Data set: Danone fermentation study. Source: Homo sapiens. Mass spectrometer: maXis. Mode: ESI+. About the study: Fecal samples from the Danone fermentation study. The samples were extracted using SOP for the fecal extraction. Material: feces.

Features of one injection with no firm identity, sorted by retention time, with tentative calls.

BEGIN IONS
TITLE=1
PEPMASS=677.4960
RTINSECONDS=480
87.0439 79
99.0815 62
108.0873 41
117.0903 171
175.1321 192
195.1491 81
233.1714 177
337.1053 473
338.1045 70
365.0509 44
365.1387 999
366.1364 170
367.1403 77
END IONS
Best ion formula, uncertain: C40H69O8+. A better scan would help confirm this.

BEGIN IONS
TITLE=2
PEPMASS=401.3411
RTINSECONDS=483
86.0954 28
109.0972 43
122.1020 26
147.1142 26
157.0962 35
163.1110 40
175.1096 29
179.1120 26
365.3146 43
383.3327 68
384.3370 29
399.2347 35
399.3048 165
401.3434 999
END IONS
By mass alone: 86.0954 C5H12N+.

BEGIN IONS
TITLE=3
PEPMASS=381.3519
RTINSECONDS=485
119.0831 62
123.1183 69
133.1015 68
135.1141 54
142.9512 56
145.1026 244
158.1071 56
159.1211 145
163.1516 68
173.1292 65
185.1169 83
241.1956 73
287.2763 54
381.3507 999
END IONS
Ion formula C28H45+; adduct and structure open. A better scan would help confirm this.

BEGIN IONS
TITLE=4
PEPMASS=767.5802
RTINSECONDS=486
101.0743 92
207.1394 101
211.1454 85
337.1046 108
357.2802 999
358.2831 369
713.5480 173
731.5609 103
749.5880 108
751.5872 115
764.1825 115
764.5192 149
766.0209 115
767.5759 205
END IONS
Likely formula C48H78O7 ([M+H]+, ion C48H79O7+). Likely class: Steroids and steroid derivatives. Estimated probability 0.75.
Candidates for C48H78O7 [M+H]+, with the chance of each: CC(CCC(=O)OC1CCC2(C)C(C1)CC(O)C1C2CCC2(C)C(C(C)CCC(=O)O)CCC12)C1CCC2C3C(O)CC4CC(O)CCC4(C)C3CCC12C: 0.10 | CC(CCC(=O)OC(=O)CCC(C)C1CCC2C3C(O)CC4CC(O)CCC4(C)C3CCC12C)C1CCC2C3C(O)CC4CC(O)CCC4(C)C3CCC12C: 0.04 | something else: 0.86
Annotated peaks: 767.5759 = C48H79O7+ (precursor) | 731.5609 = C48H75O5+ (loss of 2 H2O) | 713.5480 = C48H73O4+ (loss of 3 H2O) | 357.2802 = C24H37O2+

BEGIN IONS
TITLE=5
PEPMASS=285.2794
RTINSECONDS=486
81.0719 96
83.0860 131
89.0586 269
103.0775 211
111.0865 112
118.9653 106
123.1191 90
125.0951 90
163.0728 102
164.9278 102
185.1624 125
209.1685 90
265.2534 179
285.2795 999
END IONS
Best ion formula, uncertain: C18H37O2+.

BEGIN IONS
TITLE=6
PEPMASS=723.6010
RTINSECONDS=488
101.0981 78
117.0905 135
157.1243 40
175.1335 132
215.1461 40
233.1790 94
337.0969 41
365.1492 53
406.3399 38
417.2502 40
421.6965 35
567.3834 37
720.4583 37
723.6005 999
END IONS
Best ion formula, uncertain: C44H80N2NaO4+. This ion alone may not settle the call.

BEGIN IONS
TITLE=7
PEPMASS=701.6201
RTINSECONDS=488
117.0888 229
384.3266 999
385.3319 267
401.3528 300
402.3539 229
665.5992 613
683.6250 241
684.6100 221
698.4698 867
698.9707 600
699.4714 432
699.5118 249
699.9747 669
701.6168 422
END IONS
Best ion formula, uncertain: C44H81N2O4+.

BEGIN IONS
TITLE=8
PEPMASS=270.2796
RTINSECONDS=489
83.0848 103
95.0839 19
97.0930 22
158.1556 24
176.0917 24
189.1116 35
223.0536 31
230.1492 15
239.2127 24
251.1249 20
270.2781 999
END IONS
Best ion formula, uncertain: C17H36NO+.

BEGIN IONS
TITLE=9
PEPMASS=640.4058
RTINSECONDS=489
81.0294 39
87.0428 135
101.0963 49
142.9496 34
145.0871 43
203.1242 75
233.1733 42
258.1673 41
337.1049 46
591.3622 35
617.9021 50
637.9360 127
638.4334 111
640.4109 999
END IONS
By mass alone: 101.0963 C6H13O+.

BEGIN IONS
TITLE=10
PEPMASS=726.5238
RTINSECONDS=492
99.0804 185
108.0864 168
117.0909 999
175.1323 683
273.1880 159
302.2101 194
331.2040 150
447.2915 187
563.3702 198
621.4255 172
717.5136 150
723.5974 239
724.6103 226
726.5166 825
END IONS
By mass alone: 117.0909 C6H13O2+, 99.0804 C6H11O+.

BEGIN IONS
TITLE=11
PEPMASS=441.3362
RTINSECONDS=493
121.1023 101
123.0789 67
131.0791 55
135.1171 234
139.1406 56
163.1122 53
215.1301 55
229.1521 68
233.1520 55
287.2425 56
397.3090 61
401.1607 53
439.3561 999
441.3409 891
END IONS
By mass alone: 163.1122 C11H15O+, 135.1171 C10H15+.

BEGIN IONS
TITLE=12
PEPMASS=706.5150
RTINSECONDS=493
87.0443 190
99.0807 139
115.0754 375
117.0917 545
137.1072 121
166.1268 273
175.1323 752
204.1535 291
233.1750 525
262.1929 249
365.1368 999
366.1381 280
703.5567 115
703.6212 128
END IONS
By mass alone: 137.1072 C8H13N2+, 117.0917 C6H13O2+, 115.0754 C6H11O2+, 99.0807 C6H11O+, 87.0443 C4H7O2+.

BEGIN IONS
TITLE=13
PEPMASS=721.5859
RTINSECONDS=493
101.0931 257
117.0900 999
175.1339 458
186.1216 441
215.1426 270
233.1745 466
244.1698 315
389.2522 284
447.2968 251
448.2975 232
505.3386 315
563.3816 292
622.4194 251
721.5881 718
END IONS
Unknown.

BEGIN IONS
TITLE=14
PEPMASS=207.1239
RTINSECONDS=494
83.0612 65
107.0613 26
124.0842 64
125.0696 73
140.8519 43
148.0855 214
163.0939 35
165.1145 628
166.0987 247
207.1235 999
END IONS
Ion formula C10H15N4O+; adduct and structure open. A better scan would help confirm this.

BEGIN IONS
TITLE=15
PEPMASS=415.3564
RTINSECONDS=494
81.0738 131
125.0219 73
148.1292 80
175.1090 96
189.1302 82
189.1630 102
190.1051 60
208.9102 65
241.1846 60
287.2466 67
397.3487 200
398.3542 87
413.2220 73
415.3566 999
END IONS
Best ion formula, uncertain: C28H47O2+.

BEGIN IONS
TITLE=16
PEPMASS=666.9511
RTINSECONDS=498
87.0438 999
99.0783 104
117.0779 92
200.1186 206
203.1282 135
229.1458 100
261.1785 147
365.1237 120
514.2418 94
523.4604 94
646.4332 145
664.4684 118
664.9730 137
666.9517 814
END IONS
By mass alone: 87.0438 C4H7O2+.

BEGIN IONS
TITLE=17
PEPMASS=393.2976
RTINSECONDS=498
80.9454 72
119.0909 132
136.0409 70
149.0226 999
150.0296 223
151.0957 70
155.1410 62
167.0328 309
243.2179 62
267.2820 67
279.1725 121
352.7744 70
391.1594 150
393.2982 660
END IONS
Best ion formula, uncertain: C24H41O4+. A better scan would help confirm this. Estimated probability 0.76.
Annotated peaks: 393.2982 = C24H41O4+ (precursor) | 167.0328 = C8H7O4+ | 151.0957 = C6H15O4+ | 149.0226 = C8H5O3+

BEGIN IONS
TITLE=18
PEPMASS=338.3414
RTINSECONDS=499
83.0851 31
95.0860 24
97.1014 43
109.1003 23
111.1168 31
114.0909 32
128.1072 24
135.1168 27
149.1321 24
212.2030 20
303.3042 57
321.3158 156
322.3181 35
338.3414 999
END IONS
Tentatively the lipid FA 22:1 amide (C22H43NO, [M+H]+). Estimated probability 0.51.
Annotated peaks: 338.3414 = C22H44NO+ (precursor) | 321.3158 = C22H41O+ (loss of NH3) | 303.3042 = C22H39+ (loss of H2O + NH3) | 149.1321 = C11H17+ | 135.1168 = C10H15+ | 128.1072 = C7H14NO+ | 114.0909 = C6H12NO+ | 111.1168 = C8H15+ | 109.1003 = C8H13+ | 97.1014 = C7H13+ | 95.0860 = C7H11+ | 83.0851 = C6H11+

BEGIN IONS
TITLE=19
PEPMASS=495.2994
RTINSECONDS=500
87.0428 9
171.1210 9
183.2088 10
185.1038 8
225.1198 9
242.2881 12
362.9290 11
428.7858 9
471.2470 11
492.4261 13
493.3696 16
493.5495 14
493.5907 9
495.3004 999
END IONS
Ion formula C29H45NaO3P+; adduct and structure open. This ion alone may not settle the call.

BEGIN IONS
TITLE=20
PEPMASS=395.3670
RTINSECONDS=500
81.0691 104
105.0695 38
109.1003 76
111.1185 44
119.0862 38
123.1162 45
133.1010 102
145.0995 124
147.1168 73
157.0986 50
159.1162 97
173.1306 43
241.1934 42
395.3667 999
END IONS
Best ion formula, uncertain: C29H47+. Likely class: Steroids and steroid derivatives. Estimated probability 0.88.
Candidates, with the chance of each: Ikshusterol, CCC(CCC(C)C1CCC2C3C(O)C=C4CC(O)CCC4(C)C3CCC12C)C(C)C as [M+H-2H2O]+: 0.19 | Stigmast-4-ene-3,6-diol, CCC(CCC(C)C1CCC2C3CC(O)C4=CC(O)CCC4(C)C3CCC12C)C(C)C as [M+H-2H2O]+: 0.04 | CCC(CCC(C)C1CCC2C3C=CC4=CC=CCC4(C)C3CCC12C)C(C)C as [M+H]+: 0.04 | something else: 0.73
Annotated peaks: 395.3667 = C29H47+ (precursor) | 241.1934 = C18H25+ | 159.1162 = C12H15+ | 147.1168 = C11H15+ | 133.1010 = C10H13+ | 123.1162 = C9H15+ | 119.0862 = C9H11+ | 109.1003 = C8H13+ | 105.0695 = C8H9+ | 81.0691 = C6H9+

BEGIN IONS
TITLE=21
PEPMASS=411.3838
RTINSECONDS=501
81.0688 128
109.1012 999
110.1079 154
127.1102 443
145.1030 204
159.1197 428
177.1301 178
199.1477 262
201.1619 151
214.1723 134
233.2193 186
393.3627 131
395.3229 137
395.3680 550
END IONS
Best ion formula, uncertain: C26H51O3+.

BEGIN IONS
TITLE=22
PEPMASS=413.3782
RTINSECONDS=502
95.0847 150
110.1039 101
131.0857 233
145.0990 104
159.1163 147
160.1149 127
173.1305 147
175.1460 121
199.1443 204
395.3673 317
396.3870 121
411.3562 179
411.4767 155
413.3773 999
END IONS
Ion formula C29H49O+; adduct and structure open.

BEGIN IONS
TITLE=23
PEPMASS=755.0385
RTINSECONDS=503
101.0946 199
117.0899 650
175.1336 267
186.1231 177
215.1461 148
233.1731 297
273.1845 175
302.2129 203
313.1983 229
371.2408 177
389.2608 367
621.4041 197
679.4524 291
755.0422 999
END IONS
No confident match or formula.

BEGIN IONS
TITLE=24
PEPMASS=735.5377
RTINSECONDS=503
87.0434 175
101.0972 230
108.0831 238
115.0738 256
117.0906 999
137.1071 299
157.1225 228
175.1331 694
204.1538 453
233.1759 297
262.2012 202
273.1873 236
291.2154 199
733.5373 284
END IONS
By mass alone: 157.1225 C9H17O2+, 137.1071 C8H13N2+, 87.0434 C4H7O2+.

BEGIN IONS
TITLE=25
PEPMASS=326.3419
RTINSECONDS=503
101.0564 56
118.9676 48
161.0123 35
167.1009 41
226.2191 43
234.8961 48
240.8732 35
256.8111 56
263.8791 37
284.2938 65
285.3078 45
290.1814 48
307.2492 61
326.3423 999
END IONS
Best ion formula, uncertain: C21H44NO+.

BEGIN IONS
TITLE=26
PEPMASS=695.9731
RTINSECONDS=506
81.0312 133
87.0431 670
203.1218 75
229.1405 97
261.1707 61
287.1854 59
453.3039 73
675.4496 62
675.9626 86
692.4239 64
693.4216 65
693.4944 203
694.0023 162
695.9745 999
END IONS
By mass alone: 87.0431 C4H7O2+.

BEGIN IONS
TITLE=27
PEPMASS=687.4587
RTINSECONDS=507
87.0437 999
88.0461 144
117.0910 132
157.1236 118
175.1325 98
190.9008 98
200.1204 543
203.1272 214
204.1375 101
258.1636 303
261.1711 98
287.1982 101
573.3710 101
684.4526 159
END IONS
By mass alone: 117.0910 C6H13O2+, 87.0437 C4H7O2+.

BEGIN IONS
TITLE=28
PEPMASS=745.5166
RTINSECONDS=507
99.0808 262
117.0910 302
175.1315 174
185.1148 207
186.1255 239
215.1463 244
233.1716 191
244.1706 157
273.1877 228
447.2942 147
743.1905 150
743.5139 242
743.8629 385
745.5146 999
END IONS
By mass alone: 117.0910 C6H13O2+, 99.0808 C6H11O+.

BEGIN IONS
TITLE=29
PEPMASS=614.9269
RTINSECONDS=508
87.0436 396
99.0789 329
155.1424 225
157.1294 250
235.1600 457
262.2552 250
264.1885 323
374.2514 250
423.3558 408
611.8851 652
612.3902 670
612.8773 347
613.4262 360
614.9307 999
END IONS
By mass alone: 87.0436 C4H7O2+.
